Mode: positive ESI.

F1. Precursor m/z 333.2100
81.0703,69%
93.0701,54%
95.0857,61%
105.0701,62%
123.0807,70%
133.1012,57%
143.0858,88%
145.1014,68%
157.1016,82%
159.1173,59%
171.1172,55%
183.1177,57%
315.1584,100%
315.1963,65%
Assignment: Small ions: 171.1172 C13H15+, 159.1173 C12H15+, 157.1016 C12H13+, 145.1014 C11H13+, 143.0858 C11H11+, 133.1012 C10H13+, 123.0807 C8H11O+, 105.0701 C8H9+, 95.0857 C7H11+, 93.0701 C7H9+, 81.0703 C6H9+. No confident formula. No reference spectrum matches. RT 7.5 min.

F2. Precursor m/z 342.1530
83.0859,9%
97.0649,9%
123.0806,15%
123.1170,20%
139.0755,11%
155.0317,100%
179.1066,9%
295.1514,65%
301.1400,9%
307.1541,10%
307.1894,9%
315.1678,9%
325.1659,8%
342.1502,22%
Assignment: Small ions: 123.1170 C9H15+, 123.0806 C8H11O+, 97.0649 C6H9O+, 83.0859 C6H11+. No confident formula. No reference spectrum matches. RT 7.5 min.

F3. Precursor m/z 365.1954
109.0651,3% = C7H9O+
123.0806,4% = C8H11O+
163.0752,3% = C10H11O2+
179.1066,3% = C11H15O2+
219.1364,4% = C12H20NaO2+
259.1686,3%
277.1773,10% = C15H26NaO3+ loss of C3H4O3
301.1796,3%
305.1718,8% = C16H26NaO4+ loss of C2H4O2
307.1512,7% = C15H24NaO5+ loss of C3H6O
329.1739,4%
333.1696,3%
347.1847,7%
365.1944,100% = C18H30NaO6+ (precursor)
Assignment: Tentative composition C18H30NaO6+. This scan alone may not settle the call. RT 7.5 min.

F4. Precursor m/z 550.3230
87.0443,55% = C4H7O2+
89.0599,28% = C4H9O2+
91.0544,100% = C7H7+
103.0392,5% = C4H7O3+
117.0547,9% = C5H9O3+
117.0696,2%
117.0913,3%
131.0705,14% = C6H11O3+
133.0861,22% = C6H13O3+
175.0968,8% = C8H15O4+
177.1126,6% = C8H17O4+
207.1019,3%
223.1331,3%
550.3300,3%
Assignment: [M+NH4]+ of C26H44O11; a weak lead is COC(=O)COCCOCCOCCOCCOCCOCCOCCOCCOCc1ccccc1 or something close to it. RT 7.5 min.
Structure candidates for C26H44O11 [M+NH4]+, most likely first: 0.12 COC(=O)COCCOCCOCCOCCOCCOCCOCCOCCOCc1ccccc1; 0.12 O=C(O)CCOCCOCCOCCOCCOCCOCCOCCOCCOCc1ccccc1; 0.06 O=C(CCOCCOCCOCCOCCOCCOCCOCCOCCO)OCc1ccccc1; 0.03 COC(=O)CCOCCOCCOCCOCCOCCOCCOCCOCOCc1ccccc1 (in silico); 0.67 other

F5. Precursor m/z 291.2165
81.0702,34% = C6H9+
99.0806,44% = C6H11O+
107.0857,39% = C8H11+
115.0755,31% = C6H11O2+
123.0442,80% = C7H7O2+
157.1016,29% = C12H13+
157.1226,74% = C9H17O2+
159.1173,27% = C12H15+
171.1169,27%
209.1331,26%
227.1443,44%
231.1385,28%
245.1538,100%
273.1486,46%
Assignment: C15H31O5+; most likely C15H30O5 as [M+H]+. No structure assigned. This scan alone may not settle the call. RT 7.5 min.
Structure candidates for C15H30O5 [M+H]+, most likely first: 0.26 C=CCOCC(C)OCC(C)OCC(C)OCC(C)O; 0.19 C=CCOCC(CC)(CO)COCC(CC)(CO)CO; 0.55 other

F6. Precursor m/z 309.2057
107.0855,8% = C8H11+
111.0808,9% = C7H11O+
123.0806,10% = C8H11O+
151.0758,20% = C9H11O2+
177.0912,17% = C11H13O2+
189.1278,14% = C13H17O+
207.1384,19% = C13H19O2+
215.1434,8% = C15H19O+ loss of C3H10O3
217.1229,8%
233.1540,8% = C15H21O2+ loss of C3H8O2
235.1330,14% = C14H19O3+ loss of C4H10O
263.1644,9% = C16H23O3+ loss of C2H6O
291.1956,18% = C18H27O3+ loss of H2O
309.2052,100% = C18H29O4+ (precursor)
Assignment: Composition C18H29O4+; not identified further. This scan alone may not settle the call. RT 7.5 min.

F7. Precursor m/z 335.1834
93.0701,5% = C7H9+
95.0857,6% = C7H11+
107.0857,5% = C8H11+
109.1014,5% = C8H13+
111.0806,4% = C7H11O+
123.0805,8% = C8H11O+
159.1174,4% = C12H15+
184.1333,4%
189.1280,4% = C13H17O+
277.1426,4%
303.1579,5% = C16H24NaO4+ loss of CH4O
317.1357,4%
317.1744,8%
335.1834,100% = C17H28NaO5+ (precursor)
Assignment: Tentative composition C17H28NaO5+. RT 7.5 min.
Structure candidates for C17H28O5 [M+Na]+, most likely first: 0.25 Arteether, CCOC1OC2OC3(C)CCC4C(C)CCC(C1C)C24OO3; 0.75 other

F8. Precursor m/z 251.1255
107.0859,5% = C8H11+
119.0855,4% = C9H11+
121.1012,5% = C9H13+
123.0808,7% = C8H11O+
145.1012,5% = C11H13+
149.0965,5% = C10H13O+
159.1174,4% = C12H15+ loss of H5NaO4
173.1328,4%
177.0913,4% = C11H13O2+ loss of CH7NaO2
177.1271,5% = C12H17O+ loss of H3NaO3
191.1069,5% = C12H15O2+ loss of H5NaO2
191.1433,6%
233.1540,11%
251.1259,100% = C12H20NaO4+ (precursor)
Assignment: C12H20NaO4+; most likely C12H20O4 as [M+Na]+. No structure assigned. RT 7.5 min.

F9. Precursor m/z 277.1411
109.0652,6% = C7H9O+
123.0805,10% = C8H11O+
157.1016,5% = C12H13+
159.1175,5% = C12H15+
175.1122,5% = C12H15O+
212.9463,7%
217.1235,7% = C14H17O2+ loss of H5NaO2
219.1380,5% = C14H19O2+ loss of H3NaO2
230.9570,10%
231.1380,7%
254.0773,5%
259.1329,7%
259.1700,5%
277.1414,100% = C14H22NaO4+ (precursor)
Assignment: Composition C14H22NaO4+; not identified further. Another ion of the same compound would help confirm this. RT 7.6 min.

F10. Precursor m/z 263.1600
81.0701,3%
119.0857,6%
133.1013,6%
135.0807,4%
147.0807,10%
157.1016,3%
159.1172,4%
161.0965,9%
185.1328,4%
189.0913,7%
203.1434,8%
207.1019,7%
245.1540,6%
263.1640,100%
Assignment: Small ions: 159.1172 C12H15+, 157.1016 C12H13+, 81.0701 C6H9+. No confident formula. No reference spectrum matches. RT 7.6 min.

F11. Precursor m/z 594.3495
87.0443,75% = C4H7O2+
89.0599,57% = C4H9O2+
91.0545,100% = C7H7+
103.0390,5% = C4H7O3+
117.0551,7% = C5H9O3+
117.0699,5% = C9H9+
117.0917,5% = C6H13O2+
131.0705,19% = C6H11O3+
133.0864,37% = C6H13O3+
140.0679,7%
163.9699,5%
177.1123,9% = C8H17O4+
432.9262,4%
587.7211,4%
Assignment: C28H52NO12+; most likely C28H48O12 as [M+NH4]+. No structure assigned. RT 7.6 min.
Structure candidates for C28H48O12 [M+NH4]+, most likely first: 0.19 O=C(O)CCOCCOCCOCCOCCOCCOCCOCCOCCOCCOCc1ccccc1; 0.15 O=C(CCOCCOCCOCCOCCOCCOCCOCCOCCOCCO)OCc1ccccc1; 0.04 COC(=O)COCCOCCOCCOCCOCCOCCOCCOCCOCCOCc1ccccc1; 0.03 COC(=O)CCOCCOCCOCCOCCOCCOCCOCCOCC(O)COCc1ccccc1 (in silico); 0.59 other

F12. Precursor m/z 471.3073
81.0701,3%
84.0808,6% = C5H10N+
102.0915,100% = C5H12NO+
123.1170,15% = C9H15+
128.1073,4% = C7H14NO+
184.1702,5% = C11H22NO+
471.3080,45% = C24H43N2O7+ (precursor)
Assignment: Tentative composition C24H43N2O7+. RT 7.6 min.

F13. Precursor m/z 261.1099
81.0702,4% = C6H9+
105.0701,4% = C8H9+
107.0858,4% = C8H11+
119.0858,4% = C9H11+
133.1016,6% = C10H13+
145.1016,5% = C11H13+
149.0236,10% = C8H5O3+
155.0859,4% = C12H11+
169.1015,4% = C13H13+ loss of H5NaO4
201.1282,4%
215.1438,4%
243.1014,5%
243.1379,6%
261.1102,100% = C13H18NaO4+ (precursor)
Assignment: C13H18NaO4+; most likely C13H18O4 as [M+Na]+. No structure assigned. This scan alone may not settle the call. RT 7.6 min.

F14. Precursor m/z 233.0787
83.0858,79% = C6H11+
111.0806,56% = C7H11O+
131.0860,11% = C10H11+
143.1070,44%
145.1015,17%
159.0809,8% = C11H11O+ loss of H3NaO3
159.1170,15%
173.0958,13%
173.1329,11%
187.1122,11%
187.1479,20%
215.1072,22%
215.1436,10%
233.0788,100% = C11H14NaO4+ (precursor)
Assignment: C11H14NaO4+; most likely C11H14O4 as [M+Na]+. No structure assigned. This scan alone may not settle the call. RT 7.6 min.

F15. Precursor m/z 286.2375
91.0544,28% = C7H7+
99.0443,100% = C5H7O2+
109.1014,53% = C8H13+
115.0755,25% = C6H11O2+
135.1167,19% = C10H15+
153.0913,21% = C9H13O2+
191.1434,24% = C13H19O+ loss of C3H13NO2
193.1226,58%
205.1589,32% = C14H21O+ loss of C2H11NO2
211.1335,88%
223.1697,42% = C14H23O2+ loss of C2H9NO
233.1545,29%
251.1647,47%
269.1746,66%
Assignment: Tentative composition C16H32NO3+. This scan alone may not settle the call. RT 7.7 min.

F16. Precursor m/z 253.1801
107.0858,32% = C8H11+
109.1014,42% = C8H13+
119.0858,26% = C9H11+
121.1014,25% = C9H13+
133.1015,26% = C10H13+
152.0710,27%
169.0976,100%
175.1120,29% = C12H15O+ loss of C3H10O2
193.1228,59% = C12H17O2+ loss of C3H8O
217.1593,34% = C15H21O+ loss of 2 H2O
221.1177,31%
235.1332,39%
235.1695,32% = C15H23O2+ loss of H2O
253.1796,28% = C15H25O3+ (precursor)
Assignment: C15H25O3+; most likely C15H24O3 as [M+H]+. No structure assigned. RT 7.7 min.

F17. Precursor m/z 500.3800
89.0600,5% = C4H9O2+ (piece *COC(C)CO)
99.0807,4%
115.0756,10% = C6H11O2+
117.0912,100% = C6H13O2+
131.0709,3%
133.0862,6% = C6H13O3+
175.1333,42% = C9H19O3+
233.1755,13% = C12H25O4+
251.1850,3%
309.2283,3%
327.2026,3%
447.3467,8%
448.3502,3%
483.3565,7%
Assignment: Likely PPG (8), CC(O)COC(C)COC(C)COC(C)COC(C)COC(C)COC(C)COC(C)CO (C24H50O9, [M+NH4]+). RT 7.7 min.
Structure candidates for C24H50O9 [M+NH4]+, most likely first: 0.76 PPG (8), CC(O)COC(C)COC(C)COC(C)COC(C)COC(C)COC(C)COC(C)CO; 0.05 OCCCOCCCOCCCOCCCOCCCOCCCOCCCOCCCO; 0.04 CC(O)COC(C)COC(C)COC(C)COCC(C)OCC(C)OCC(C)OCC(C)O; 0.15 other

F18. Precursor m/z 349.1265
93.0700,2% = C7H9+
105.0699,2% = C8H9+
109.0648,2% = C7H9O+
119.0857,2% = C9H11+
123.0809,2% = C8H11O+
145.1013,2% = C11H13+
175.0738,4% = C9H12NaO2+
197.1334,2% = C15H17+
234.0868,10% = C11H15NaO4+•
291.1568,14%
313.1430,2%
313.1800,2%
331.1897,4%
349.1256,100% = C16H22NaO7+ (precursor)
Assignment: Tentative composition C16H22NaO7+. This scan alone may not settle the call. RT 7.8 min.

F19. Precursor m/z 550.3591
87.0443,41% = C4H7O2+
89.0599,29% = C4H9O2+
91.0544,100% = C7H7+
101.0600,8% = C5H9O2+
103.0758,4%
115.0756,10% = C6H11O2+
117.0911,3%
131.0706,10% = C6H11O3+
133.0862,22% = C6H13O3+
175.0968,6% = C8H15O4+
177.1124,7% = C8H17O4+
239.1493,3%
417.2493,6% = C21H37O8+
550.3658,19% = C27H52NO10+ (precursor)
Assignment: Tentative composition C27H52NO10+. RT 7.8 min.

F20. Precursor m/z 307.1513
123.0807,2%
247.1317,4% = C13H20NaO3+ loss of C2H4O2
275.1255,100% = C14H20NaO4+ loss of CH4O
307.1515,56% = C15H24NaO5+ (precursor)
Assignment: Tentative composition C15H24NaO5+. This scan alone may not settle the call. RT 7.8 min.
Structure candidates for C15H24O5 [M+Na]+, most likely first: 0.24 Dihydroartemisinin, CC1CCC2C(C)C(O)OC3OC4(C)CCC1C32OO4; 0.11 CC1CCC2C(C)C(O)OC3OCC4(C)CC1C32OO4; 0.08 CC(C=O)C1CCC(C)C2CCC3(C)OOC12C(O)O3; 0.03 CC1C(O)OC2OC3(C)CCC4(C)CCCC1C24OO3; 0.54 other

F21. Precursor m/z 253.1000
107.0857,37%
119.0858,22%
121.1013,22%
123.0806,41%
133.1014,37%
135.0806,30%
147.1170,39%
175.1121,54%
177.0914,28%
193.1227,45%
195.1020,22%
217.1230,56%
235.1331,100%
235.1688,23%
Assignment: Neutral losses: HCl to 217.1230. Small ions: 147.1170 C11H15+, 135.0806 C9H11O+, 133.1014 C10H13+, 123.0806 C8H11O+, 121.1013 C9H13+, 119.0858 C9H11+, 107.0857 C8H11+. No confident formula. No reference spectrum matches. RT 7.8 min.

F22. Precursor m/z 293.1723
107.0857,7% = C8H11+
121.1016,6% = C9H13+
123.0805,7% = C8H11O+
135.0807,5% = C9H11O+
149.0963,5% = C10H13O+
167.1070,10% = C10H15O2+
205.1567,9% = C12H22NaO+ loss of C3H4O3
229.1338,10%
233.1170,6%
242.1050,5%
247.1694,6%
265.1110,6%
275.1636,11%
293.1727,100% = C15H26NaO4+ (precursor)
Assignment: C15H26NaO4+; most likely C15H26O4 as [M+Na]+. No structure assigned. RT 7.9 min.

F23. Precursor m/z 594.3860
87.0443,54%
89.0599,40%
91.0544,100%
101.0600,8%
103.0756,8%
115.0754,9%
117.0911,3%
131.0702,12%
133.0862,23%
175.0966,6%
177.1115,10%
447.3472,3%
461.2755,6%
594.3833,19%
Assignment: Small ions: 133.0862 C6H13O3+, 131.0702 C6H11O3+, 115.0754 C6H11O2+, 103.0756 C5H11O2+, 101.0600 C5H9O2+, 91.0544 C7H7+, 89.0599 C4H9O2+, 87.0443 C4H7O2+. Often a marker: 133.0862 (polyethylene glycol unit), 91.0544 (benzyl or tropylium), 89.0599 (polyethylene glycol unit); isomers are possible. No confident formula. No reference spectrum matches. RT 7.9 min.

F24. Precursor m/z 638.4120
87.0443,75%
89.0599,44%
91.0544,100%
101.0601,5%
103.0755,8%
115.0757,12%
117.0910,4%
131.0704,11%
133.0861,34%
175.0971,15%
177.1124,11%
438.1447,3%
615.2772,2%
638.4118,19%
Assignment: Candidate ion formulas, none certain: C31H60NO12+, score 0.80. Under C31H60NO12+: fragment formulas: 177.1124 C8H17O4+, 175.0971 C8H15O4+, 133.0861 C6H13O3+, 131.0704 C6H11O3+, 117.0910 C6H13O2+, 115.0757 C6H11O2+, 103.0755 C5H11O2+, 101.0601 C5H9O2+, 91.0544 C7H7+, 89.0599 C4H9O2+, 87.0443 C4H7O2+. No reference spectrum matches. RT 7.9 min.

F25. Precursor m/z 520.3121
87.0444,11% = C4H7O2+
89.0600,9% = C4H9O2+
91.0544,100% = C7H7+
117.0549,43% = C5H9O3+
131.0702,5% = C6H11O3+
133.0864,9% = C6H13O3+
149.0601,8% = C9H9O2+
207.1028,7% = C12H15O3+
329.1968,4%
447.3499,3%
520.3096,10% = C25H46NO10+ (precursor)
Assignment: C25H46NO10+; most likely C25H42O10 as [M+NH4]+. No structure assigned. RT 7.9 min.
Structure candidates for C25H42O10 [M+NH4]+, most likely first: 0.14 COC(=O)CCOCCOCCOCCOCCOCCOCCOCCOCc1ccccc1; 0.03 COCCOCCOCCOCCOCCOCCOCCOCCC(=O)OCc1ccccc1 (in silico); 0.83 other

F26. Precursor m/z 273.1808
84.0446,4% = C4H6NO+
95.0857,8% = C7H11+
109.1014,20% = C8H13+
119.0858,6% = C9H11+
121.1013,9% = C9H13+
136.1123,54% = C9H14N+
137.0963,25% = C9H13O+
164.1073,15% = C10H14NO+
169.1226,58% = C10H17O2+
182.1179,57% = C10H16NO2+ loss of C3H9NO2
196.1335,100% = C11H18NO2+ loss of C2H7NO2
214.1441,84% = C11H20NO3+ loss of C2H5NO
256.1545,6% = C13H22NO4+ loss of NH3
273.1846,5%
Assignment: Tentative composition C13H25N2O4+. The call may need more than this one scan. RT 7.9 min.

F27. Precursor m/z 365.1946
95.0859,4% = C7H11+
107.0857,6% = C8H11+
109.0651,6% = C7H9O+
123.0811,10% = C8H11O+
135.0805,7% = C9H11O+
149.0965,6% = C10H13O+
151.0759,6% = C9H11O2+
157.1017,6% = C12H13+
179.1062,6% = C11H15O2+
305.1729,15%
319.1892,5%
329.1742,8% = C20H25O4+ loss of 2 H2O
347.1852,10% = C20H27O5+ loss of H2O
365.1943,100% = C20H29O6+ (precursor)
Assignment: Tentative composition C20H29O6+. Another ion of the same compound would help confirm this. RT 7.9 min.

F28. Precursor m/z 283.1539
83.0858,16% = C6H11+
85.0286,19% = C4H5O2+
107.0857,46% = C8H11+
121.1014,7% = C9H13+
125.0964,100% = C8H13O+
139.0756,14% = C8H11O2+
139.1120,10% = C9H15O+
141.0549,23% = C7H9O3+
145.1015,13% = C11H13+
149.0601,29% = C9H9O2+
181.1227,45% = C11H17O2+
187.1123,11% = C13H15O+ loss of C2H8O4
205.1227,28% = C13H17O2+ loss of C2H6O3
223.1334,76% = C13H19O3+ loss of C2H4O2
Assignment: C15H23O5+; most likely C15H22O5 as [M+H]+. No structure assigned. RT 7.9 min.

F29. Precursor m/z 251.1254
107.0858,11% = C8H11+
109.1012,11% = C8H13+
119.0858,10% = C9H11+
121.1013,14% = C9H13+
123.0809,11% = C8H11O+
145.1014,19% = C11H13+
147.1171,39% = C11H15+
173.1330,15%
177.1276,14% = C12H17O+ loss of H3NaO3
187.1486,17%
191.1435,25%
205.1593,28%
233.1541,33%
251.1258,100% = C12H20NaO4+ (precursor)
Assignment: C12H20NaO4+; most likely C12H20O4 as [M+Na]+. No structure assigned. RT 8.0 min.

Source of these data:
Source: Pseudo-nitzschia multiseries
Mass spectrometer: Q-Exactive
Study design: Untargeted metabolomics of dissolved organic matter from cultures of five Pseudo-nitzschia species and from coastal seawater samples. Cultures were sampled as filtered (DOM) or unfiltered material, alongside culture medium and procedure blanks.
Sample metadata: material: culture dissolved organic matter; extract: filtered (DOM)
Study: Pseudonitzschia Metabolomes
Repository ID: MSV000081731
